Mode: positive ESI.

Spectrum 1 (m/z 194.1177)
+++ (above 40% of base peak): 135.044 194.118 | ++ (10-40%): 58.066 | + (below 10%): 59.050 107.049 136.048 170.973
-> [M]+ of C11H16NO2; a weak lead is (4-carboxyphenyl)methyl-trimethylazanium, C[N+](C)(C)Cc1ccc(C(=O)O)cc1 or something close to it. Observed at 3 s.
Peak assignments: 58.066 = C3H8N+; 107.049 = C7H7O+ (C4H9NO lost); 135.044 = C8H7O2+ (C3H9N lost); 194.118 = precursor
Structure candidates for C11H16NO2 [M]+, most likely first: (4-carboxyphenyl)methyl-trimethylazanium, C[N+](C)(C)Cc1ccc(C(=O)O)cc1 0.40; (3-carboxyphenyl)methyl-trimethylazanium, C[N+](C)(C)Cc1cccc(C(=O)O)c1 0.06; none of these 0.54

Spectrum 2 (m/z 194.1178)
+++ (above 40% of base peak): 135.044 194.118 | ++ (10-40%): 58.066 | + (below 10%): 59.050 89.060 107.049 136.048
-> [M]+ of C11H16NO2; a weak lead is (4-carboxyphenyl)methyl-trimethylazanium, C[N+](C)(C)Cc1ccc(C(=O)O)cc1 or something close to it. Observed at 13 s.
Peak assignments: 58.066 = C3H8N+; 59.050 = C3H7O+; 107.049 = C7H7O+ (C4H9NO lost); 135.044 = C8H7O2+ (C3H9N lost); 194.118 = precursor
Structure candidates for C11H16NO2 [M]+, most likely first: (4-carboxyphenyl)methyl-trimethylazanium, C[N+](C)(C)Cc1ccc(C(=O)O)cc1 0.39; (3-carboxyphenyl)methyl-trimethylazanium, C[N+](C)(C)Cc1cccc(C(=O)O)c1 0.06; none of these 0.55

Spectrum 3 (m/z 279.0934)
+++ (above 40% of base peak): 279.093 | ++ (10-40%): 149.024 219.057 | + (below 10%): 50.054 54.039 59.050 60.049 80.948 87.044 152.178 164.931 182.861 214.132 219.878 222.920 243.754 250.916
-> Composition C18H16OP+; not identified further. Observed at 13 s.

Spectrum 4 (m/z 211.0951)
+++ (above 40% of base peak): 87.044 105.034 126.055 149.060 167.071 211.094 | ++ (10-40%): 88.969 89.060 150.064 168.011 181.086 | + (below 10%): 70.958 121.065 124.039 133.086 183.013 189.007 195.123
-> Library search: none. Formula: undetermined. Low-mass fragments fit 89.060 C4H9O2+, 87.044 C4H7O2+. Possible markers: 89.060 (polyethylene glycol unit). Observed at 29 s.

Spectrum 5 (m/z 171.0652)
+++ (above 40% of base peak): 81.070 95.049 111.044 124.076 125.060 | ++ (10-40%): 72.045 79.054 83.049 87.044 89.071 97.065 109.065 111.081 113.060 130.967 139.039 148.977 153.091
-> C8H11O4+; most likely C8H10O4 as [M+H]+. No structure assigned. Observed at 33 s.
Peak assignments: 79.054 = C6H7+ (C2H4O4 lost); 81.070 = C6H9+ (C2H2O4 lost); 83.049 = C5H7O+ (C3H4O3 lost); 87.044 = C4H7O2+ (C4H4O2 lost); 95.049 = C6H7O+ (C2H4O3 lost); 97.065 = C6H9O+ (C2H2O3 lost); 109.065 = C7H9O+ (CH2O3 lost); 111.044 = C6H7O2+ (C2H4O2 lost); 113.060 = C6H9O2+ (C2H2O2 lost); 125.060 = C7H9O2+ (CH2O2 lost); 139.039 = C7H7O3+ (CH4O lost)

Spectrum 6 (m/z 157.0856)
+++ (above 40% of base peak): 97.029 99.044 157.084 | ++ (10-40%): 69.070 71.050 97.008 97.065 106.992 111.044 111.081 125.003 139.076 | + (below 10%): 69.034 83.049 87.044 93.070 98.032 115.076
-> C8H13O3+; most likely C8H12O3 as [M+H]+. No structure assigned. Observed at 33 s.
Peak assignments: 69.034 = C4H5O+ (C4H8O2 lost); 69.070 = C5H9+ (C3H4O3 lost); 71.050 = C4H7O+ (C4H6O2 lost); 83.049 = C5H7O+ (C3H6O2 lost); 87.044 = C4H7O2+ (C4H6O lost); 93.070 = C7H9+ (CH2O2 + H2O lost); 97.029 = C5H5O2+ (C3H8O lost); 97.065 = C6H9O+ (C2H4O2 lost); 99.044 = C5H7O2+ (C3H6O lost); 111.044 = C6H7O2+ (C2H6O lost); 111.081 = C7H11O+ (CH2O2 lost); 115.076 = C6H11O2+ (C2H2O lost); 139.076 = C8H11O2+ (H2O lost)

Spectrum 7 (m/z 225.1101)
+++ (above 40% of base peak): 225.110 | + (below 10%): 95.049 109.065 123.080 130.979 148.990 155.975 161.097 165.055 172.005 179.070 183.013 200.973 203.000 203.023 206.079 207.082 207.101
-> C10H18NaO4+; most likely C10H18O4 as [M+Na]+. No structure assigned. Observed at 41 s.

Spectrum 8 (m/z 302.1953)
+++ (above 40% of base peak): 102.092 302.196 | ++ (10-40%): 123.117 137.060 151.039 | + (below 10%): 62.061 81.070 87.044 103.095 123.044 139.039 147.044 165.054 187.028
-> Likely CC1(C)CC(OC(=O)CCC(=O)O)CC(C)(C)N1CCO (C15H27NO5, [M+H]+). Observed at 41 s.
Peak assignments: 62.061 = C2H8NO+; 81.070 = C6H9+; 87.044 = C4H7O2+; 102.092 = C5H12NO+; 123.044 = C7H7O2+; 123.117 = C9H15+; 137.060 = C8H9O2+; 139.039 = C7H7O3+; 147.044 = C9H7O2+; 151.039 = C8H7O3+; 165.054 = C9H9O3+; 302.196 = precursor
Structure candidates for C15H27NO5 [M+H]+, most likely first: CC1(C)CC(OC(=O)CCC(=O)O)CC(C)(C)N1CCO 0.70; none of these 0.30

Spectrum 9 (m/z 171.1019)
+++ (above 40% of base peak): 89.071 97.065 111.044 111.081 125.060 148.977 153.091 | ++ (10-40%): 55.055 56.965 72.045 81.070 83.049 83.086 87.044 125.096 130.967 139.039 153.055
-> C9H15O3+; most likely C9H14O3 as [M+H]+. No structure assigned. Observed at 43 s.
Peak assignments: 55.055 = C4H7+; 81.070 = C6H9+ (C3H6O3 lost); 83.049 = C5H7O+ (C4H8O2 lost); 83.086 = C6H11+ (C3H4O3 lost); 87.044 = C4H7O2+ (C5H8O lost); 97.065 = C6H9O+ (C3H6O2 lost); 111.044 = C6H7O2+ (C3H8O lost); 111.081 = C7H11O+ (C2H4O2 lost); 125.060 = C7H9O2+ (C2H6O lost); 153.091 = C9H13O2+ (H2O lost)

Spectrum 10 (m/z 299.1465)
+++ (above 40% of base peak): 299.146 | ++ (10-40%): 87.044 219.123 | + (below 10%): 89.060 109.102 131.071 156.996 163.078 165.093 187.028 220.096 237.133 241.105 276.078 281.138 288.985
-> Best ion formula, uncertain: C13H24NaO6+. This scan alone may not settle the call. Observed at 44 s.
Peak assignments: 87.044 = C4H7O2+; 89.060 = C4H9O2+; 131.071 = C6H11O3+; 219.123 = C10H19O5+ (C3H5NaO lost); 237.133 = C10H21O6+ (C3H3Na lost); 241.105 = C10H18NaO5+ (C3H6O lost); 299.146 = precursor

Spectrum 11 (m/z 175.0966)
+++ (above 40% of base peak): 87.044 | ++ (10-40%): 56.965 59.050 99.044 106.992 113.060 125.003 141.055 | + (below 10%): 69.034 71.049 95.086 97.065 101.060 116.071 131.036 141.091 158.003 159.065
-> C8H15O4+; most likely C8H14O4 as [M+H]+. No structure assigned. Observed at 44 s.
Peak assignments: 59.050 = C3H7O+; 69.034 = C4H5O+; 71.049 = C4H7O+; 87.044 = C4H7O2+ (C4H8O2 lost); 95.086 = C7H11+ (CH4O4 lost); 97.065 = C6H9O+ (C2H6O3 lost); 99.044 = C5H7O2+ (C3H8O2 lost); 101.060 = C5H9O2+ (C3H6O2 lost); 113.060 = C6H9O2+ (C2H6O2 lost); 141.055 = C7H9O3+ (CH6O lost); 159.065 = C7H11O4+ (CH4 lost)

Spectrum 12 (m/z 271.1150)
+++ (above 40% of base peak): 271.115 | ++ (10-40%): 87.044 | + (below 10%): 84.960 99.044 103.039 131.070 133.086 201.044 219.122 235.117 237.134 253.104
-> Best ion formula, uncertain: C11H20NaO6+. Observed at 47 s.
Peak assignments: 87.044 = C4H7O2+; 103.039 = C4H7O3+; 131.070 = C6H11O3+; 219.122 = C10H19O5+ (CHNaO lost); 235.117 = C10H19O6+ (CHNa lost); 253.104 = C11H18NaO5+ (H2O lost); 271.115 = precursor

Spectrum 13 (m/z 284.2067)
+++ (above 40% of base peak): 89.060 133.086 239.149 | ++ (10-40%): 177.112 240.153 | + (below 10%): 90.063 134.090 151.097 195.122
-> [M+NH4]+ of C12H26O6; best candidate, uncertain: 3,6,9,12,15-Pentaoxaheptadecan-1-ol, CCOCCOCCOCCOCCOCCO. Observed at 50 s.
Peak assignments: 89.060 = C4H9O2+; 133.086 = C6H13O3+; 151.097 = C6H15O4+; 239.149 = C10H23O6+ (C2H7N lost)
Structure candidates for C12H26O6 [M+NH4]+, most likely first: 3,6,9,12,15-Pentaoxaheptadecan-1-ol, CCOCCOCCOCCOCCOCCO 0.55; none of these 0.45

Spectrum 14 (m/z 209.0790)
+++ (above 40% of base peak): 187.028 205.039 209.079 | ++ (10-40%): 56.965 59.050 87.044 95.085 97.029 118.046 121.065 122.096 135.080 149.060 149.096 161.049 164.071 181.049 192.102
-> Best ion formula, uncertain: C9H14NaO4+. Observed at 53 s.

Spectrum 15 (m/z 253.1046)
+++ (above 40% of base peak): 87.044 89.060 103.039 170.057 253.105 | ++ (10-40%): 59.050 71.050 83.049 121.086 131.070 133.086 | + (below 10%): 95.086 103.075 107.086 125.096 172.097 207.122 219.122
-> C11H18NaO5+; most likely C11H18O5 as [M+Na]+. No structure assigned. This scan alone may not settle the call. Observed at 54 s.
Peak assignments: 59.050 = C3H7O+; 71.050 = C4H7O+; 83.049 = C5H7O+; 87.044 = C4H7O2+; 89.060 = C4H9O2+; 95.086 = C7H11+; 103.039 = C4H7O3+; 103.075 = C5H11O2+; 107.086 = C8H11+; 131.070 = C6H11O3+; 133.086 = C6H13O3+; 170.057 = C8H10O4+•; 253.105 = precursor

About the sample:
Organism or sample type: Homo sapiens
MS platform: Q Exactive
Extract: ethanol-water (9:1)
Material: arm skin swab
Method: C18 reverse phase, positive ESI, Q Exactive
Time: day 2
MassIVE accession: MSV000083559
